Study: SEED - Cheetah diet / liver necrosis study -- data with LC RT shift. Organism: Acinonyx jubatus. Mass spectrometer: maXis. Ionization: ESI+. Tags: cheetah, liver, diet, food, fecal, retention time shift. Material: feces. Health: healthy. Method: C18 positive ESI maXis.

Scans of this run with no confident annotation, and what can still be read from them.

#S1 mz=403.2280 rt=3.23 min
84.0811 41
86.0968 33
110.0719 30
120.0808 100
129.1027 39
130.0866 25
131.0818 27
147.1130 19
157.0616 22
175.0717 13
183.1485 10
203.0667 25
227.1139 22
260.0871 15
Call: By mass alone: 147.1130 C6H15N2O2+, 131.0818 C5H11N2O2+, 130.0866 C6H12NO2+, 129.1027 C6H13N2O+, 120.0808 C8H10N+, 86.0968 C5H12N+, 84.0811 C5H10N+.

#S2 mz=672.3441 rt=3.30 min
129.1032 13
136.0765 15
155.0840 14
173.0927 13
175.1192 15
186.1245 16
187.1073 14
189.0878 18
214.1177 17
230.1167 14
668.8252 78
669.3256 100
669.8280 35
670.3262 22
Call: By mass alone: 136.0765 C8H10NO+, 129.1032 C6H13N2O+.

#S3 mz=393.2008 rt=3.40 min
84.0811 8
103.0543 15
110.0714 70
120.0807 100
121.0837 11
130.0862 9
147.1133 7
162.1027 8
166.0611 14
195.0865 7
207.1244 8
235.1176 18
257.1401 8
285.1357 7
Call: By mass alone: 162.1027 C9H12N3+, 120.0807 C8H10N+, 103.0543 C8H7+, 84.0811 C5H10N+. Tentative formulas, best first: C19H26N6NaO2+, score 0.48.

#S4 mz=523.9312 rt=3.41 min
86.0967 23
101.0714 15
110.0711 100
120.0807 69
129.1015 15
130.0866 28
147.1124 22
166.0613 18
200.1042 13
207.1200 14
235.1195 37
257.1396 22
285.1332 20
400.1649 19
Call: By mass alone: 147.1124 C6H15N2O2+, 130.0866 C6H12NO2+, 120.0807 C8H10N+, 110.0711 C5H8N3+, 101.0714 C4H9N2O+, 86.0967 C5H12N+.

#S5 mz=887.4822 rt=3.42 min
230.1137 39 <C9H16N3O4+>
286.1403 32
357.1775 47
371.1932 24
418.2296 32
442.2667 21
470.2612 39
553.2975 26
571.3080 28
681.3568 20
699.3666 39
770.4044 52
771.4076 21
887.4820 100 <C38H67N10O14+ (precursor)>
Call: Tentative composition C38H67N10O14+.

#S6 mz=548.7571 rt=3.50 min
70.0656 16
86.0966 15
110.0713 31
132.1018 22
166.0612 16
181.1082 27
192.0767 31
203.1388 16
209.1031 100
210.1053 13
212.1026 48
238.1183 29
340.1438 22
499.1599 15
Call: By mass alone: 110.0713 C5H8N3+, 86.0966 C5H12N+, 70.0656 C4H8N+.

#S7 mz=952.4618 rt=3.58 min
173.0919 6 <C7H13N2O3+>
189.0864 6 <C7H13N2O4+>
259.1066 12
276.1550 7 <C11H22N3O5+>
277.1171 11
387.1871 5
390.2042 10
405.1929 6
459.2261 5
476.2357 7
477.2356 8
530.2585 11
563.2644 6
952.4584 100 <C42H66N9O16+ (precursor)>
Call: Tentative composition C42H66N9O16+.

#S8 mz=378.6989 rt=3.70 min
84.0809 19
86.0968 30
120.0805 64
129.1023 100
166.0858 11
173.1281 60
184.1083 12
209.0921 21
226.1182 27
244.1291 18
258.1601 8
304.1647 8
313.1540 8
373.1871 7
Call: By mass alone: 120.0805 C8H10N+, 86.0968 C5H12N+, 84.0809 C5H10N+.

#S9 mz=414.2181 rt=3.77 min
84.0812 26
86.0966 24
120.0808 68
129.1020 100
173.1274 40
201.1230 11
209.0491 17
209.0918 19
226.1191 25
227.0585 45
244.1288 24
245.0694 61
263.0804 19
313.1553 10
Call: By mass alone: 120.0808 C8H10N+, 86.0966 C5H12N+, 84.0812 C5H10N+.

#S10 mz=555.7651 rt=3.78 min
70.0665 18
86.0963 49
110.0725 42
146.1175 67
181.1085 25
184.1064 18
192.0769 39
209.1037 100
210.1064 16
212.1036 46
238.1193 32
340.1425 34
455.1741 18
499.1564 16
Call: By mass alone: 86.0963 C5H12N+.

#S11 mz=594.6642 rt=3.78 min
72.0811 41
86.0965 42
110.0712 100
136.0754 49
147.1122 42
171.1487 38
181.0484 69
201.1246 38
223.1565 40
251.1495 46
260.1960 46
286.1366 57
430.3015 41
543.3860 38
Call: By mass alone: 147.1122 C6H15N2O2+, 110.0712 C5H8N3+, 86.0965 C5H12N+, 72.0811 C4H10N+.

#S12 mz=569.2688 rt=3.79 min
72.0810 11 <C4H10N+>
86.0986 12
110.0710 44 <C5H8N3+>
120.0805 28 <C8H10N+>
136.0744 52
179.0704 10 <C10H11O3+>
181.0493 100
207.1258 10 <C12H17NO2+•>
235.1191 19
237.1236 49 <C12H17N2O3+>
249.1602 23
265.1169 21
277.1526 20 <C13H22N2NaO3+>
295.1655 10
Call: Likely formula C26H38N6O7 ([M+Na]+, ion C26H38N6NaO7+). Another ion of the same compound would help confirm this.

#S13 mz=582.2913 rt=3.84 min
129.1014 9
136.0757 49 <C8H10NO+>
137.0600 18 <C8H9O2+>
143.1171 8 <C7H15N2O+>
151.0385 100 <C8H7O3+>
152.0413 11
179.0703 30 <C10H11O3+>
181.0484 8
188.0698 19
205.0968 35 <C11H13N2O2+>
249.1591 31 <C14H21N2O2+>
277.1538 18
306.1439 34 <C15H20N3O4+>
378.1975 9 <C14H28N5O7+>
Call: Likely formula C30H39N5O7 ([M+H]+, ion C30H40N5O7+). Class: Polypeptides. This scan alone may not settle the call.
Candidates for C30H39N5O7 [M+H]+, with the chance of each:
  CCC(C)C(NC(=O)C(N)Cc1ccc(O)cc1)C(=O)NC(C(=O)NC(Cc1c[nH]c2ccccc12)C(=O)O)C(C)O (in silico) (0.07)
  CC(C)CC(NC(=O)C(N)Cc1ccc(O)cc1)C(=O)NC(C(=O)NC(Cc1c[nH]c2ccccc12)C(=O)O)C(C)O (in silico) (0.05)
  none of these (0.88)

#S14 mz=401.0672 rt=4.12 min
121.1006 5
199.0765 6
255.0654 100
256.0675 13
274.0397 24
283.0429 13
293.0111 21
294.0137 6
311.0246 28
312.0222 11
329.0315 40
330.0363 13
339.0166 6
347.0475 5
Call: Likely siloxane background ion. This scan alone may not settle the call.

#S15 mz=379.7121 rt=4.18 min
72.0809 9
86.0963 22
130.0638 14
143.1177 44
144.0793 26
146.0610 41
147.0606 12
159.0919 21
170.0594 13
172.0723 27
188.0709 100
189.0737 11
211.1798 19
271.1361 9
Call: By mass alone: 159.0919 C10H11N2+, 86.0963 C5H12N+, 72.0809 C4H10N+.
